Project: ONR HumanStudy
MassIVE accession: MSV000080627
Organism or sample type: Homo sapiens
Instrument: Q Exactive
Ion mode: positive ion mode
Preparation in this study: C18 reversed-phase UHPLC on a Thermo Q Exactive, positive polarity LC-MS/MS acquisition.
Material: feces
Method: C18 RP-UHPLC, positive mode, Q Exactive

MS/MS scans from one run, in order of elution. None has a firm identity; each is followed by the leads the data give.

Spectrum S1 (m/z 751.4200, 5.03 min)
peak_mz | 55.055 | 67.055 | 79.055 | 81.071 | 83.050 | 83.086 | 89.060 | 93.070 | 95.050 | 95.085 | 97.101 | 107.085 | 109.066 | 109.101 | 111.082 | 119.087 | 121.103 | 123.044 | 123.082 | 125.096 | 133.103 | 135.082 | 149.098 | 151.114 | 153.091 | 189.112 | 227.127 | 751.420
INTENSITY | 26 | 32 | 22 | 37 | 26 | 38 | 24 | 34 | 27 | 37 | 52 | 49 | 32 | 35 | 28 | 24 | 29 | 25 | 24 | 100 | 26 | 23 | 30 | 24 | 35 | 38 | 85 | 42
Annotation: By mass alone: 121.103 C9H13+, 111.082 C7H11O+, 97.101 C7H13+, 89.060 C4H9O2+, 83.086 C6H11+, 81.071 C6H9+, 79.055 C6H7+, 67.055 C5H7+, 55.055 C4H7+. Possible markers: 89.060 (polyethylene glycol unit). No formula scored well. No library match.

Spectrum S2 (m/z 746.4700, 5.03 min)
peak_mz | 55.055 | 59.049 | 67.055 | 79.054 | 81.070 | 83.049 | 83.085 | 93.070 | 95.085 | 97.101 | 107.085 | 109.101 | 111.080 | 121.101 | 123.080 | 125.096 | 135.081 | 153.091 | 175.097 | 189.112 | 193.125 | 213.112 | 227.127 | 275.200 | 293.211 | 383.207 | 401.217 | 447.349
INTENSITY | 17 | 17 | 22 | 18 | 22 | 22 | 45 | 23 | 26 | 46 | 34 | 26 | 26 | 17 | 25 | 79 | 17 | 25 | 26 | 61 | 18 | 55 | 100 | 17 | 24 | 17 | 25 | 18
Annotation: By mass alone: 97.101 C7H13+, 83.085 C6H11+, 67.055 C5H7+, 59.049 C3H7O+, 55.055 C4H7+. No formula scored well. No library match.

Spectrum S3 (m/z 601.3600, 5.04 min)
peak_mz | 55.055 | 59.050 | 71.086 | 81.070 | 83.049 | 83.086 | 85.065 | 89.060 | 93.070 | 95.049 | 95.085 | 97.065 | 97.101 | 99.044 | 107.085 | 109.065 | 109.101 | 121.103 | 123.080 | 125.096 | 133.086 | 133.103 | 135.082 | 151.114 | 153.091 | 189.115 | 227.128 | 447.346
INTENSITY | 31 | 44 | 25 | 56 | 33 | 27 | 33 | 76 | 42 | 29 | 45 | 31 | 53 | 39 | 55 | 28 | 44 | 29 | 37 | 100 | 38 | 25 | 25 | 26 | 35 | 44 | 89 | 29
ion | C4H7+ | C3H7O+ | C5H11+ | C6H9+ | C5H7O+ | C6H11+ | C5H9O+ | C4H9O2+ | C7H9+ | C6H7O+ | C7H11+ | C6H9O+ | C7H13+ | C5H7O2+ | C8H11+ | C7H9O+ | C8H13+ | C9H13+ | - | - | C6H13O3+ | - | C9H11O+ | - | C9H13O2+ | - | C12H19O4+ | C28H47O4+ (loss of C3H6O7)
Annotation: C31H53O11+; most likely C31H52O11 as [M+H]+. No structure assigned. This ion alone may not settle the call. Confidence 0.74.

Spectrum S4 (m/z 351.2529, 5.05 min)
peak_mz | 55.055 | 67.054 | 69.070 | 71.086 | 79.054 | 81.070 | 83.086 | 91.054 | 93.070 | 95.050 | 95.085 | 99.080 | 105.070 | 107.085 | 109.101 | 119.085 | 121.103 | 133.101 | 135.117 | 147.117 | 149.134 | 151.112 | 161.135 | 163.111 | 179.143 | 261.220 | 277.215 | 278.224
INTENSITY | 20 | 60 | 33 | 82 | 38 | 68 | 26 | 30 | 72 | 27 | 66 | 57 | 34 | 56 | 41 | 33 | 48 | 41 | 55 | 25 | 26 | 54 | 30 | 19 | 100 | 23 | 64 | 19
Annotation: Ranked ion formulas (unconfirmed): C21H35O4+ (score 0.63, explains 96%). If right, neutral C21H34O4, [M+H]+. Under C21H35O4+: fragments: 277.215 C18H29O2+, 261.220 C18H29O+, 179.143 C12H19O+, 163.111 C11H15O+, 151.112 C10H15O+, 147.117 C11H15+, 135.117 C10H15+, 133.101 C10H13+, 121.103 C9H13+, 119.085 C9H11+, 109.101 C8H13+, 107.085 C8H11+, 105.070 C8H9+, 99.080 C6H11O+, 95.085 C7H11+, 95.050 C6H7O+, 93.070 C7H9+, 91.054 C7H7+, 83.086 C6H11+, 81.070 C6H9+, 79.054 C6H7+, 71.086 C5H11+, 69.070 C5H9+, 67.054 C5H7+, 55.055 C4H7+. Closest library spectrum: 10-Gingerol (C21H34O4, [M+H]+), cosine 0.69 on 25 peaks; too weak to name it.

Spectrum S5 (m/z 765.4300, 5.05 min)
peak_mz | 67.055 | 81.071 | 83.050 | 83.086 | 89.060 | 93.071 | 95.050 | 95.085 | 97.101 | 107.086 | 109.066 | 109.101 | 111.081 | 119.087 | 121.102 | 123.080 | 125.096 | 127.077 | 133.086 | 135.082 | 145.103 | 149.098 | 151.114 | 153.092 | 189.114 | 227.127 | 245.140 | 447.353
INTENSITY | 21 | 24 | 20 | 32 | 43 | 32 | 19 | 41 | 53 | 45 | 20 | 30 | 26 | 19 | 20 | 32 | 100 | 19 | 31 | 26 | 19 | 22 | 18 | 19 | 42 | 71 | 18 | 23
ion | C5H7+ | C6H9+ | C5H7O+ | C6H11+ | C4H9O2+ | C7H9+ | C6H7O+ | C7H11+ | C7H13+ | C8H11+ | C7H9O+ | C8H13+ | C7H11O+ | C9H11+ | C9H13+ | - | - | C7H11O2+ | C6H13O3+ | - | - | - | - | C9H13O2+ | - | - | C12H21O5+ | -
Annotation: Best ion formula, uncertain: C39H66NaO13+. A better scan would help confirm this. Confidence 0.63.

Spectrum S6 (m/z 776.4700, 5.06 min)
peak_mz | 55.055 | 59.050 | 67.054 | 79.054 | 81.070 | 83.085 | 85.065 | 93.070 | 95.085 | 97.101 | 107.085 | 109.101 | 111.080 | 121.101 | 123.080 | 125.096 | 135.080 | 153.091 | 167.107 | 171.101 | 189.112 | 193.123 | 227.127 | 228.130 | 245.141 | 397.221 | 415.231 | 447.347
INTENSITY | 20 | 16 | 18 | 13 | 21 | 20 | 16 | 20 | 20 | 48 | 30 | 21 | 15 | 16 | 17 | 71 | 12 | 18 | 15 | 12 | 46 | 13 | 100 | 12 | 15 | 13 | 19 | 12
ion | C4H7+ | C3H7O+ | C5H7+ | C6H7+ | C6H9+ | C6H11+ | C5H9O+ | C7H9+ | C7H11+ | C7H13+ | C8H11+ | C8H13+ | C7H11O+ | C9H13+ | - | - | C9H11O+ | C9H13O2+ | C10H15O2+ | C9H15O3+ | C9H17O4+ | C12H17O2+ | C12H19O4+ | - | - | C21H33O7+ | C21H35O8+ | C28H47O4+
Annotation: Best ion formula, uncertain: C39H70NO14+. A better scan would help confirm this. Confidence 0.64.

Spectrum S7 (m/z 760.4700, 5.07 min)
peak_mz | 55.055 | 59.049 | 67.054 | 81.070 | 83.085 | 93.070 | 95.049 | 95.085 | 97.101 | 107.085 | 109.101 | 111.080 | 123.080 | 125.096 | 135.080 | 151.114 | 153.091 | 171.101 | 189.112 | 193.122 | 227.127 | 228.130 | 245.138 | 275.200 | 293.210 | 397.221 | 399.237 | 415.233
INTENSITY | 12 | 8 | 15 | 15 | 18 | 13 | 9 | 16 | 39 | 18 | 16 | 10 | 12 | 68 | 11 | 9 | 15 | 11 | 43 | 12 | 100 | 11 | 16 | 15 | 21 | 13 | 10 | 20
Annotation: By mass alone: 97.101 C7H13+, 83.085 C6H11+, 67.054 C5H7+, 59.049 C3H7O+, 55.055 C4H7+. No formula scored well. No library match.

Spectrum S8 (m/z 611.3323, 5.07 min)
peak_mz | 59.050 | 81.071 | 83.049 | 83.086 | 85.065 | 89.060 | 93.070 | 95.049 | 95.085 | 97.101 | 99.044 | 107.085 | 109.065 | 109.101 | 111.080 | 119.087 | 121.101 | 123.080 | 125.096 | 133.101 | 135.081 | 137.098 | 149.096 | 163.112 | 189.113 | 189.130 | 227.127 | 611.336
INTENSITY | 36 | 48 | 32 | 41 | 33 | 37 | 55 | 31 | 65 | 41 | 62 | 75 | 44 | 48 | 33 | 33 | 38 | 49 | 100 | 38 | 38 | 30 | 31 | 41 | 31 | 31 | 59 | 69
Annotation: By mass alone: 97.101 C7H13+, 89.060 C4H9O2+, 83.086 C6H11+, 81.071 C6H9+, 59.050 C3H7O+. Possible markers: 89.060 (polyethylene glycol unit). No formula scored well. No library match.
